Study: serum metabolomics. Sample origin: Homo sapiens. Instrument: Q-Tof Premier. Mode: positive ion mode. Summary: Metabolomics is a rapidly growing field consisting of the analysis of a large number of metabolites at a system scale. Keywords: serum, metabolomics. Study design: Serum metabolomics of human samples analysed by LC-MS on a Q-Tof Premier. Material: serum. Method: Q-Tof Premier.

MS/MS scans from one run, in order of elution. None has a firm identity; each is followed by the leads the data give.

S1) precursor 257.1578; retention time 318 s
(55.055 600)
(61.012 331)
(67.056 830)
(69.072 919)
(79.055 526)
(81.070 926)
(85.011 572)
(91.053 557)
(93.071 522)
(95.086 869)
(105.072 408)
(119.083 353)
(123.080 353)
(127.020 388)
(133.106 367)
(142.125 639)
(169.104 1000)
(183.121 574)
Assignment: Ion formula probably C14H25O2S+. A better scan would help confirm this. Estimated probability 0.57.
Peaks:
- 55.055: C4H7+
- 61.012: C2H5S+ loss of C12H20O2
- 79.055: C6H7+ loss of C8H18O2S
- 81.070: C6H9+ loss of C8H16O2S
- 85.011: C4H5S+ loss of C10H20O2
- 93.071: C7H9+ loss of C7H16O2S
- 95.086: C7H11+ loss of C7H14O2S
- 105.072: C8H9+ loss of C6H16O2S
- 123.080: C8H11O+ loss of C6H14OS
- 133.106: C7H17S+ loss of C7H8O2
- 169.104: C10H17S+ loss of C4H8O2
- 183.121: C11H19S+ loss of C3H6O2

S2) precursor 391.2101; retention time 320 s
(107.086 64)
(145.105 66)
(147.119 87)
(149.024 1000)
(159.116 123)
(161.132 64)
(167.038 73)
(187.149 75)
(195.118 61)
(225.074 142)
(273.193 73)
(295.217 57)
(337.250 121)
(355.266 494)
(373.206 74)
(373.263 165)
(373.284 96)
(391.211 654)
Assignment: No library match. No formula scored well. Low-mass fragments fit 107.086 C8H11+.

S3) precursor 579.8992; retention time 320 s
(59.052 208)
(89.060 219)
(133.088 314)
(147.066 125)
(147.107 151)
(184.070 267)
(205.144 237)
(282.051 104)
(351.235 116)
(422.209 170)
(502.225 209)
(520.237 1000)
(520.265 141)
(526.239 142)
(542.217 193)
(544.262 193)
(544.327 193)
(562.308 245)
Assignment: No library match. No formula scored well. Low-mass fragments fit 89.060 C4H9O2+. Often a marker: 89.060 (polyethylene glycol unit); isomers are possible.

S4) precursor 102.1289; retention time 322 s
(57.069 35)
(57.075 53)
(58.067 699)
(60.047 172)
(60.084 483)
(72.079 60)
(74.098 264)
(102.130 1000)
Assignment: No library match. No formula scored well. Neutral losses: C2H4 to 74.098. Low-mass fragments fit 74.098 C4H12N+, 57.069 C4H9+.

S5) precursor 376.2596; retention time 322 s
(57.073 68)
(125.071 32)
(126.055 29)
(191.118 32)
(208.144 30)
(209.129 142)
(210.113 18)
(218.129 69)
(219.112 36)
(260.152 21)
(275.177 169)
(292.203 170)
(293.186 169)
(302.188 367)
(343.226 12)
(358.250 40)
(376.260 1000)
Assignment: Tentatively CC(C)(C)C(=O)Nc1cc(NC(=O)C(C)(C)C)cc(NC(=O)C(C)(C)C)c1 (C21H33N3O3, [M+H]+). Likely class: Benzene and substituted derivatives. Estimated probability 0.69.
Possible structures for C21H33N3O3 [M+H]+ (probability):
- CC(C)(C)C(=O)Nc1cc(NC(=O)C(C)(C)C)cc(NC(=O)C(C)(C)C)c1: 69%
- something else: 31%
Peaks:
- 125.071: C6H9N2O+
- 126.055: C6H8NO2+
- 191.118: C11H15N2O+ loss of C10H19NO2
- 208.144: C11H18N3O+ loss of C10H16O2
- 209.129: C11H17N2O2+ loss of C10H17NO
- 210.113: C11H16NO3+ loss of C10H18N2
- 218.129: C12H16N3O+ loss of C9H18O2
- 219.112: C12H15N2O2+ loss of C9H19NO
- 275.177: C16H23N2O2+ loss of C5H11NO
- 292.203: C16H26N3O2+ loss of C5H8O
- 293.186: C16H25N2O3+ loss of C5H9N
- 302.188: C17H24N3O2+ loss of C4H10O
- 358.250: C21H32N3O2+ loss of H2O
- 376.260: precursor

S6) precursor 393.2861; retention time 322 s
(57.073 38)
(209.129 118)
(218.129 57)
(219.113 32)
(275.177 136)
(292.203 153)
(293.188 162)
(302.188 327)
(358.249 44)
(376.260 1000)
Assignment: Tentatively CC(C)(C)C(=O)Nc1cc(NC(=O)C(C)(C)C)cc(NC(=O)C(C)(C)C)c1 (C21H33N3O3, [M+NH4]+). Likely class: Benzene and substituted derivatives. Estimated probability 0.64.
Possible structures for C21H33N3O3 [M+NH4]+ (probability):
- CC(C)(C)C(=O)Nc1cc(NC(=O)C(C)(C)C)cc(NC(=O)C(C)(C)C)c1: 64%
- N-[3,5-bis(2-methylbutanoylamino)phenyl]-2-methylbutanamide, CCC(C)C(=O)Nc1cc(NC(=O)C(C)CC)cc(NC(=O)C(C)CC)c1: 5%
- something else: 31%
Peaks:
- 209.129: C11H17N2O2+ loss of C10H20N2O
- 218.129: C12H16N3O+ loss of C9H21NO2
- 275.177: C16H23N2O2+ loss of C5H14N2O
- 292.203: C16H26N3O2+ loss of C5H11NO
- 293.188: C16H25N2O3+ loss of C5H12N2
- 358.249: C21H32N3O2+ loss of H2O + NH3
- 376.260: C21H34N3O3+ loss of NH3

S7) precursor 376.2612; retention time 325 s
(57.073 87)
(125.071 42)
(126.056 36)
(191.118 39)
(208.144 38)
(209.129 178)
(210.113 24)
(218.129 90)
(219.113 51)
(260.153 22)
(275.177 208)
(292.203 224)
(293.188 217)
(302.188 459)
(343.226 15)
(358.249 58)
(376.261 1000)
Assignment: Tentatively CC(C)(C)C(=O)Nc1cc(NC(=O)C(C)(C)C)cc(NC(=O)C(C)(C)C)c1 (C21H33N3O3, [M+H]+). Likely class: Benzene and substituted derivatives. Estimated probability 0.69.
Possible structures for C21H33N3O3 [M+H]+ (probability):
- CC(C)(C)C(=O)Nc1cc(NC(=O)C(C)(C)C)cc(NC(=O)C(C)(C)C)c1: 69%
- something else: 31%
Peaks:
- 125.071: C6H9N2O+
- 126.056: C6H8NO2+
- 191.118: C11H15N2O+ loss of C10H19NO2
- 208.144: C11H18N3O+ loss of C10H16O2
- 209.129: C11H17N2O2+ loss of C10H17NO
- 210.113: C11H16NO3+ loss of C10H18N2
- 218.129: C12H16N3O+ loss of C9H18O2
- 219.113: C12H15N2O2+ loss of C9H19NO
- 275.177: C16H23N2O2+ loss of C5H11NO
- 292.203: C16H26N3O2+ loss of C5H8O
- 293.188: C16H25N2O3+ loss of C5H9N
- 302.188: C17H24N3O2+ loss of C4H10O
- 358.249: C21H32N3O2+ loss of H2O
- 376.261: precursor

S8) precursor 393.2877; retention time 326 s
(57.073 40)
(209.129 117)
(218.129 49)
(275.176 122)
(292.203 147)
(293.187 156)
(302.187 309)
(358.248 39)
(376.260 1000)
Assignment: Tentatively CC(C)(C)C(=O)Nc1cc(NC(=O)C(C)(C)C)cc(NC(=O)C(C)(C)C)c1 (C21H33N3O3, [M+NH4]+). Estimated probability 0.63.
Possible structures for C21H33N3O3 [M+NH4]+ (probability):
- CC(C)(C)C(=O)Nc1cc(NC(=O)C(C)(C)C)cc(NC(=O)C(C)(C)C)c1: 63%
- N-[3,5-bis(2-methylbutanoylamino)phenyl]-2-methylbutanamide, CCC(C)C(=O)Nc1cc(NC(=O)C(C)CC)cc(NC(=O)C(C)CC)c1: 5%
- something else: 32%
Peaks:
- 209.129: C11H17N2O2+ loss of C10H20N2O
- 218.129: C12H16N3O+ loss of C9H21NO2
- 275.176: C16H23N2O2+ loss of C5H14N2O
- 292.203: C16H26N3O2+ loss of C5H11NO
- 293.187: C16H25N2O3+ loss of C5H12N2
- 376.260: C21H34N3O3+ loss of NH3

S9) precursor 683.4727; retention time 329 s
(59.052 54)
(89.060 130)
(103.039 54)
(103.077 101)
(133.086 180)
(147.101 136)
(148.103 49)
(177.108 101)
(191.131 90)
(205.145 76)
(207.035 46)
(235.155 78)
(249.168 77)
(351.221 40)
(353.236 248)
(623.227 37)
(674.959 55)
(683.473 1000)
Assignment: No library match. No formula scored well. Low-mass fragments fit 103.077 C5H11O2+, 103.039 C4H7O3+, 89.060 C4H9O2+. Often a marker: 89.060 (polyethylene glycol unit); isomers are possible.

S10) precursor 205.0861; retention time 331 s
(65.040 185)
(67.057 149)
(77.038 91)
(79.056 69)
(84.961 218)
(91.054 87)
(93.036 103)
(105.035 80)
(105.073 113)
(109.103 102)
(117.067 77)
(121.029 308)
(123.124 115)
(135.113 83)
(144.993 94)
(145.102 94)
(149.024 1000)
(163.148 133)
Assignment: Ion C12H13O3+, likely [M+H]+ of C12H12O3; structure open. Estimated probability 0.75.
Possible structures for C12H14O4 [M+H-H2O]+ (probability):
- Monobutyl phthalate, CCCCOC(=O)c1ccccc1C(=O)O: 15%
- something else: 85%
Peaks:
- 65.040: C5H5+ loss of C7H8O3
- 77.038: C6H5+ loss of C6H8O3
- 91.054: C7H7+ loss of C5H6O3
- 105.035: C7H5O+ loss of C5H8O2
- 121.029: C7H5O2+ loss of C5H8O
- 149.024: C8H5O3+ loss of C4H8

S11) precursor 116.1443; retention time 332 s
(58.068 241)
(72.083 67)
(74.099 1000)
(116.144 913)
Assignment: Ion formula probably C7H18N+. Much of the strong signal is not assigned to this ion.

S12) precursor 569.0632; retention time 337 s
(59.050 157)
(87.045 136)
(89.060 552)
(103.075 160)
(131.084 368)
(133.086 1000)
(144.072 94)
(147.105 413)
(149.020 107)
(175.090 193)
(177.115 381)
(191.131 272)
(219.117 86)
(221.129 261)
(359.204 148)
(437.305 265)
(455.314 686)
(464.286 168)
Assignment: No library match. No formula scored well. Low-mass fragments fit 89.060 C4H9O2+, 87.045 C4H7O2+, 59.050 C3H7O+. Often a marker: 89.060 (polyethylene glycol unit); isomers are possible.

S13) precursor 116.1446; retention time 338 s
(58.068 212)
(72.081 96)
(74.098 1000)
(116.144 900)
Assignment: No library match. No formula scored well. Neutral losses: C3H6 to 74.098. Low-mass fragments fit 74.098 C4H12N+, 72.081 C4H10N+.

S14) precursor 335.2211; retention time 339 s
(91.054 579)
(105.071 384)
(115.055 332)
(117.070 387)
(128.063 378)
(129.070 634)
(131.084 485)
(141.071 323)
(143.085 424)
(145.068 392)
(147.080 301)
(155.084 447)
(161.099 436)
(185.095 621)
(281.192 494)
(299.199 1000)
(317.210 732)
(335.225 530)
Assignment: Ion formula C20H31O4+; adduct and structure open. Estimated probability 1.00.
Possible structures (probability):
- Prostaglandin J2, CCCCCC(O)C=CC1C(=O)C=CC1CC=CCCCC(=O)O as [M+H]+: 44%
- Prostaglandin E2, CCCCCC(O)C=CC1C(O)CC(=O)C1CC=CCCCC(=O)O as [M+H-H2O]+: 9%
- O=C(O)CCCC=CCC1C(=O)C=CC1C=CCCCCCCO as [M+H]+: 6%
- CCCCCC(O)C#CC1C(O)CCC2C(=CCCC(=O)O)CC21 as [M+H]+: 3%
- something else: 38%
Peaks:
- 91.054: C7H7+
- 105.071: C8H9+
- 115.055: C9H7+
- 117.070: C9H9+
- 129.070: C10H9+
- 141.071: C11H9+ loss of C9H22O4
- 143.085: C11H11+ loss of C9H20O4
- 147.080: C10H11O+ loss of C10H20O3
- 281.192: C20H25O+ loss of 3 H2O
- 317.210: C20H29O3+ loss of H2O
- 335.225: precursor

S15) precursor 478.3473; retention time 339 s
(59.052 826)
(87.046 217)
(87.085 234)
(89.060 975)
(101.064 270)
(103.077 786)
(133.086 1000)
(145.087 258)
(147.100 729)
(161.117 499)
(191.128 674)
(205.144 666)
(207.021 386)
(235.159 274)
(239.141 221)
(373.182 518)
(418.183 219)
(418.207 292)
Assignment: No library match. No formula scored well. Low-mass fragments fit 103.077 C5H11O2+, 89.060 C4H9O2+. Often a marker: 89.060 (polyethylene glycol unit); isomers are possible.

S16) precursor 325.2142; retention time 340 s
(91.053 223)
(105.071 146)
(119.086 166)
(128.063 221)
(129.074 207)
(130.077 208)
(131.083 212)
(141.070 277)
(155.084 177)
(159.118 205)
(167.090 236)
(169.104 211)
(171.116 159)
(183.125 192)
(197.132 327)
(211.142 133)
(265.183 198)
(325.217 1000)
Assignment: Ion formula C22H29O2+; adduct and structure open.

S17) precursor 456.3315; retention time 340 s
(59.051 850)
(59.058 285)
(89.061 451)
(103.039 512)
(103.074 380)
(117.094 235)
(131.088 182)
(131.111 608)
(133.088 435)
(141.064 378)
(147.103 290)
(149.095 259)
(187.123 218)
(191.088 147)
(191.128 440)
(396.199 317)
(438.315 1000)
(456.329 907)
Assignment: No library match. No formula scored well. Low-mass fragments fit 103.039 C4H7O3+, 89.061 C4H9O2+. Often a marker: 89.061 (polyethylene glycol unit); isomers are possible.

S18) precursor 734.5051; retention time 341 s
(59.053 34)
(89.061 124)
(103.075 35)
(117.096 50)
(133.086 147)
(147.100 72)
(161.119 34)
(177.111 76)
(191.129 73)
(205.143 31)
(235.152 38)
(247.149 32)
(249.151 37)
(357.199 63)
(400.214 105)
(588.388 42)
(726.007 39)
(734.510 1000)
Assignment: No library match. No formula scored well. Low-mass fragments fit 89.061 C4H9O2+. Often a marker: 89.061 (polyethylene glycol unit); isomers are possible.

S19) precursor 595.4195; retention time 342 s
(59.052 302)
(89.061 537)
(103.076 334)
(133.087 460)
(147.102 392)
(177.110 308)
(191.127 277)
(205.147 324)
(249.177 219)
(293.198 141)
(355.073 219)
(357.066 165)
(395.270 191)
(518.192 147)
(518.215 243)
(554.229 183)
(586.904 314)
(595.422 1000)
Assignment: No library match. No formula scored well. Low-mass fragments fit 89.061 C4H9O2+. Often a marker: 89.061 (polyethylene glycol unit); isomers are possible.

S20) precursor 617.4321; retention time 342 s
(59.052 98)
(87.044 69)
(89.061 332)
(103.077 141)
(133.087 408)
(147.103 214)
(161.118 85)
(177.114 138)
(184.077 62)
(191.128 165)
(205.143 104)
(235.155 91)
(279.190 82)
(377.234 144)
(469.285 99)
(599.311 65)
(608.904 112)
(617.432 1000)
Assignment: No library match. No formula scored well. Low-mass fragments fit 89.061 C4H9O2+, 87.044 C4H7O2+. Often a marker: 89.061 (polyethylene glycol unit); isomers are possible.

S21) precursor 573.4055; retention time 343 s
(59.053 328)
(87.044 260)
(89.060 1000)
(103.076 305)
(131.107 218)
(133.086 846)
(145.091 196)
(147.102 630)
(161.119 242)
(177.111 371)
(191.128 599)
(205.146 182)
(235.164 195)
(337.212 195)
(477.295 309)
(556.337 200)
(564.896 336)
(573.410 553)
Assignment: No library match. No formula scored well. Low-mass fragments fit 89.060 C4H9O2+, 87.044 C4H7O2+. Often a marker: 89.060 (polyethylene glycol unit); isomers are possible.

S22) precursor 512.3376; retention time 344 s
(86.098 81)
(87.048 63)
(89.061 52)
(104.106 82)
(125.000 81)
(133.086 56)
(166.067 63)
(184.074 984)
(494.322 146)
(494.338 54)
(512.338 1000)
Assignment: Tentatively the lipid LPC 16:0;O (C24H50NO8P, [M+H]+). Estimated probability 0.94.
Peaks:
- 89.061: C4H9O2+
- 125.000: C2H6O4P+
- 133.086: C6H13O3+
- 166.067: C12H8N+
- 184.074: C5H15NO4P+
- 512.338: precursor

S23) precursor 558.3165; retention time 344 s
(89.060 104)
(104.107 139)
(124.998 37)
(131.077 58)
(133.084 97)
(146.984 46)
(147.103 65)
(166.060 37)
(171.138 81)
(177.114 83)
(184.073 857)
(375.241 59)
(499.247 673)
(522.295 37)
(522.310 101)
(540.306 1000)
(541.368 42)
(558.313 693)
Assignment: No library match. Candidate ion formulas, none certain: C30H44N3O7+ (81% of fragment height). Neutral losses: C3H9N to 499.247. Low-mass fragments fit 104.107 C5H14NO+, 89.060 C4H9O2+.

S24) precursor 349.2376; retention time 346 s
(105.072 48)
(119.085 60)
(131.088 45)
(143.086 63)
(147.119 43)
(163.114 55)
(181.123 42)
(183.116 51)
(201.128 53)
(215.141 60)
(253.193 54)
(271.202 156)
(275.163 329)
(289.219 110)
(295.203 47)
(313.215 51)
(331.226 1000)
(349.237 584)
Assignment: Ion C21H33O4+, likely [M+H]+ of C21H32O4; structure open. Estimated probability 0.83.
Peaks:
- 119.085: C9H11+
- 143.086: C11H11+
- 163.114: C11H15O+ loss of C10H18O3
- 181.123: C11H17O2+ loss of C10H16O2
- 201.128: C14H17O+ loss of C7H16O3
- 275.163: C17H23O3+ loss of C4H10O
- 289.219: C19H29O2+ loss of C2H4O2
- 331.226: C21H31O3+ loss of H2O
- 349.237: precursor

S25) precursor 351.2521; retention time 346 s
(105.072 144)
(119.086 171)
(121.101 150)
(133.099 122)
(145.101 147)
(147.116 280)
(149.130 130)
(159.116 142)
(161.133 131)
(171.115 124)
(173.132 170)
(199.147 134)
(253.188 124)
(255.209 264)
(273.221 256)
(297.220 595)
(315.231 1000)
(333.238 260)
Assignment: Ion C21H35O4+, likely [M+H]+ of C21H34O4; structure open. Estimated probability 0.88.
Peaks:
- 105.072: C8H9+
- 119.086: C9H11+
- 121.101: C9H13+
- 145.101: C11H13+
- 161.133: C12H17+ loss of C9H18O4
- 173.132: C13H17+ loss of C8H18O4
- 273.221: C19H29O+ loss of C2H6O3
- 297.220: C21H29O+ loss of 3 H2O
- 315.231: C21H31O2+ loss of 2 H2O
